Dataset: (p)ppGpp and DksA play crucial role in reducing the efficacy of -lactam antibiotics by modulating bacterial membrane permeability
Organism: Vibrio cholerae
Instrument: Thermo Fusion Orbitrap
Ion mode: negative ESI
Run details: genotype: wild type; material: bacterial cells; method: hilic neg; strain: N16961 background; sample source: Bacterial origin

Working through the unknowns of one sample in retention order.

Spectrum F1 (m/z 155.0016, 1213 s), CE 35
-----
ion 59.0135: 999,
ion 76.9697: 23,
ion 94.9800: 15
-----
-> Ion formula probably C3H7O5S-. This spectrum alone may not be enough to confirm it. (p = 0.78).
Candidates for C3H8O5S [M-H]-, with the chance of each: LLQ, O=S(=O)(O)CC(O)CO: 0.45; 2,2-dihydroxypropane-1-sulfonic acid, CC(O)(O)CS(=O)(=O)O: 0.03; other: 0.52
Peak formulas, by exact mass: 59.0135 = C2H3O2- loss of CH4O3S

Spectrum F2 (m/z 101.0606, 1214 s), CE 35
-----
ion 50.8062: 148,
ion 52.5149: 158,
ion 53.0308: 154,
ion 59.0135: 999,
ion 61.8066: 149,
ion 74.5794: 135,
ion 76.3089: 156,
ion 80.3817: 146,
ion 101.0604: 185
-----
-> Ion formula C5H9O2-; adduct and structure open. A better scan would help confirm this.

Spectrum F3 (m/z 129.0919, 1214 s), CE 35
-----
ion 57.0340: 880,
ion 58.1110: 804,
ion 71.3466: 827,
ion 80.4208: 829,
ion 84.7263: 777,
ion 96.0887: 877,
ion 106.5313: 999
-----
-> Ion formula probably C7H13O2-. A better scan would help confirm this. Much of the strong signal is not assigned to this ion. The spectrum may be mixed.

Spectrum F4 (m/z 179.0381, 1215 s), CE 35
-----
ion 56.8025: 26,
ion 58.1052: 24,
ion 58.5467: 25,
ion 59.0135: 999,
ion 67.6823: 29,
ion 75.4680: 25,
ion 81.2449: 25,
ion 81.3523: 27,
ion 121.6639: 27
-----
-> Ion C6H11O4S-, likely [M-H]- of C6H12O4S; structure open. A better scan would help confirm this. (p = 0.84).
Peak formulas, by exact mass: 59.0135 = C2H3O2-

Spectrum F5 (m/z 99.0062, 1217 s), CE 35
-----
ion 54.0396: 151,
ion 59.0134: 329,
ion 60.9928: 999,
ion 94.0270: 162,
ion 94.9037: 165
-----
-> Reads as salt cluster ion (C2H4O3Na-). A better scan would help confirm this. (p = 0.95) The spectrum may be mixed.

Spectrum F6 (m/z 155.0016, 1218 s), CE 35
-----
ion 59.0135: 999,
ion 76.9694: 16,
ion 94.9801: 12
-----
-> Ion formula probably C3H7O5S-. This spectrum alone may not be enough to confirm it. (p = 0.78).
Candidates for C3H8O5S [M-H]-, with the chance of each: LLQ, O=S(=O)(O)CC(O)CO: 0.45; 2,2-dihydroxypropane-1-sulfonic acid, CC(O)(O)CS(=O)(=O)O: 0.03; other: 0.52
Peak formulas, by exact mass: 59.0135 = C2H3O2- loss of CH4O3S

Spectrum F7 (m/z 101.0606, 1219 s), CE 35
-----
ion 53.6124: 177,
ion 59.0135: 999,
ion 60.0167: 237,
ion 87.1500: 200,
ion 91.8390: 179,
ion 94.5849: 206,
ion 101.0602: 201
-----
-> Ion C5H9O2-, likely [M-H]- of C5H10O2; structure open.

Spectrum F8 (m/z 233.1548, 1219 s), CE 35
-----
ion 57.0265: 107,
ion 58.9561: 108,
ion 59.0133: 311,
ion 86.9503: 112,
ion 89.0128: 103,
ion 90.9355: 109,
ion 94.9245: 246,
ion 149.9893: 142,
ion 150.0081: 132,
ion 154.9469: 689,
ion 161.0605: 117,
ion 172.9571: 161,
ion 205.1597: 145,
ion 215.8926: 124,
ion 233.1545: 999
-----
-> Ion formula probably C15H21O2-. A better scan would help confirm this. Much of the strong signal is not assigned to this ion.

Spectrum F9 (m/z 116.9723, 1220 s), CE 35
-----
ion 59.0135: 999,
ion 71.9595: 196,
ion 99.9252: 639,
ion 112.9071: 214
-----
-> Likely inorganic or metal-containing ion. (p = 0.65) The spectrum may be mixed.

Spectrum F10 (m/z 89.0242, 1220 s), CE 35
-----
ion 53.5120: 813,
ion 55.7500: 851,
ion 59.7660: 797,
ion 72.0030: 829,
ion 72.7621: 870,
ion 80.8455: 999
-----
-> Ion formula C3H5O3-; adduct and structure open. Possibly formed in the source. Much of the strong signal is not assigned to this ion.

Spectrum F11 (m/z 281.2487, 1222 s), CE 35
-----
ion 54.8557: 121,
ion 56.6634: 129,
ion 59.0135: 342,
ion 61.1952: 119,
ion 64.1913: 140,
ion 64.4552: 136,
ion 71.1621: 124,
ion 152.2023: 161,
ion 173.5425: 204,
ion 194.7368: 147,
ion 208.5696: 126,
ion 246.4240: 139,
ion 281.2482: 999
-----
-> Ion formula probably C18H33O2-. A better scan would help confirm this. Much of the strong signal is not assigned to this ion.

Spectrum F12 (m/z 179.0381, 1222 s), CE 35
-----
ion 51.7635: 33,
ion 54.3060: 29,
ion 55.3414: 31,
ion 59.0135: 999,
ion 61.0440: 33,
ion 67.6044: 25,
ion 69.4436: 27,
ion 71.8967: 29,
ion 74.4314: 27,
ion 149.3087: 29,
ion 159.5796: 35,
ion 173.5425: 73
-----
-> Ion C6H11O4S-, likely [M-H]- of C6H12O4S; structure open. A better scan would help confirm this. (p = 0.84).
Peak formulas, by exact mass: 59.0135 = C2H3O2-

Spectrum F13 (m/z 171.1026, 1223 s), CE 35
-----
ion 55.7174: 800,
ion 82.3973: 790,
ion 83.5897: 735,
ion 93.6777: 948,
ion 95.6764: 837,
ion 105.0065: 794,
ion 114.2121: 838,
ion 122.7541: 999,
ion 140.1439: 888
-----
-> Ion formula probably C9H15O3-. A better scan would help confirm this. Much of the strong signal is not assigned to this ion.

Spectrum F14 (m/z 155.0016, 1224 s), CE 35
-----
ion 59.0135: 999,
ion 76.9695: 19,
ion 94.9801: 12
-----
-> Ion formula probably C3H7O5S-. This spectrum alone may not be enough to confirm it. (p = 0.79).
Candidates for C3H8O5S [M-H]-, with the chance of each: LLQ, O=S(=O)(O)CC(O)CO: 0.45; 2,2-dihydroxypropane-1-sulfonic acid, CC(O)(O)CS(=O)(=O)O: 0.03; other: 0.52
Peak formulas, by exact mass: 59.0135 = C2H3O2- loss of CH4O3S

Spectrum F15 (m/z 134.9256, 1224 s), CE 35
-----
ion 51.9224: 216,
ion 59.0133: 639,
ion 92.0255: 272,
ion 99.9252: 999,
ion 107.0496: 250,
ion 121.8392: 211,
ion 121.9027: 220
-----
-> Unassigned. The spectrum may be mixed.

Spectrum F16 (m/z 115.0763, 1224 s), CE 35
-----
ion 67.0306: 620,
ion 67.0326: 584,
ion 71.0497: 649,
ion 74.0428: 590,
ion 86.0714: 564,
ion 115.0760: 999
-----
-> Ion formula probably C6H11O2-. A better scan would help confirm this. Much of the strong signal is not assigned to this ion. The spectrum may be mixed.
